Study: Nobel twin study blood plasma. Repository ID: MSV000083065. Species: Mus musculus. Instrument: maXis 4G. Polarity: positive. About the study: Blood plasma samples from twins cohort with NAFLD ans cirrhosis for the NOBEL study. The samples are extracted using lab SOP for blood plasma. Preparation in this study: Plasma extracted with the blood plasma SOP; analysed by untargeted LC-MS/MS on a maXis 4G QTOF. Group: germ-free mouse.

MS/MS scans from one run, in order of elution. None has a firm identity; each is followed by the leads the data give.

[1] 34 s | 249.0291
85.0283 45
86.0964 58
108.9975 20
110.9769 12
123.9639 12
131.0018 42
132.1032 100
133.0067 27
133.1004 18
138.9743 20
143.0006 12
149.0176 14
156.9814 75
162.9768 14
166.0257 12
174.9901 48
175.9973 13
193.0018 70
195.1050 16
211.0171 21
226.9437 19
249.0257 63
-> Formula: undetermined. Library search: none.

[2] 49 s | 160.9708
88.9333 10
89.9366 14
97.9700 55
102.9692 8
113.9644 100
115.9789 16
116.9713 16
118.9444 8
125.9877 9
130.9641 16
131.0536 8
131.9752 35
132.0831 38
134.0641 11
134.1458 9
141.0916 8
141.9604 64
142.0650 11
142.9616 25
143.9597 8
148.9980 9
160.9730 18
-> Reads as inorganic or metal-containing ion.

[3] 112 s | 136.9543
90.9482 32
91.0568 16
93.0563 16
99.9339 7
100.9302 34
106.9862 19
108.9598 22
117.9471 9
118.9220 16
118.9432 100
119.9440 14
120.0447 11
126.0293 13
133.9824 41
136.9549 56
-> Reads as inorganic or metal-containing ion.

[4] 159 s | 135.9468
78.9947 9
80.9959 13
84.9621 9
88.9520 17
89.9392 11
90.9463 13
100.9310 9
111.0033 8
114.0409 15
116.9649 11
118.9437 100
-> Reads as inorganic or metal-containing ion.

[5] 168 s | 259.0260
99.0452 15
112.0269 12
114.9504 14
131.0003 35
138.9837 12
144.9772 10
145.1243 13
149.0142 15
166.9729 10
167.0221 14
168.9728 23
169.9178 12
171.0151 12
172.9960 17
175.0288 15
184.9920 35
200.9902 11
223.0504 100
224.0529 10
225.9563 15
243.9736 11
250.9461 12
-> Precursor loses HCl to 223.0504. Formula: undetermined. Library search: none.

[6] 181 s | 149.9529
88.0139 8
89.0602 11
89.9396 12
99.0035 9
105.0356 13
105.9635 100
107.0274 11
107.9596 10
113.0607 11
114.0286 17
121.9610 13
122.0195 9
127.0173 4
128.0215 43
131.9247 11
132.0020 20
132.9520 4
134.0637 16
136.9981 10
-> Precursor loses CO2 to 105.9635. Formula: undetermined. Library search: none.

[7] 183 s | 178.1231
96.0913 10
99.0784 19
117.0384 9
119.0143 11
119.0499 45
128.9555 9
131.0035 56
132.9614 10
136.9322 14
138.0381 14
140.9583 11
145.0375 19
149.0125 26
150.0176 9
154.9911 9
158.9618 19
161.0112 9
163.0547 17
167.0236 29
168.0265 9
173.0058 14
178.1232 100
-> Tentative composition C11H16NO+. This spectrum alone may not be enough to confirm it. Some main peaks are unassigned, so the spectrum may be mixed.

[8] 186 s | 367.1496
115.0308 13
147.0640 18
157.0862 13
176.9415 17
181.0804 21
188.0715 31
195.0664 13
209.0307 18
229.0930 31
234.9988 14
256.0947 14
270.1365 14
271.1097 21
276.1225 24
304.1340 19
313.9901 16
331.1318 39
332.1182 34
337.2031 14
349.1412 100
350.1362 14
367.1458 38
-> Tentative composition C17H23N2O7+. A better scan would help confirm this.
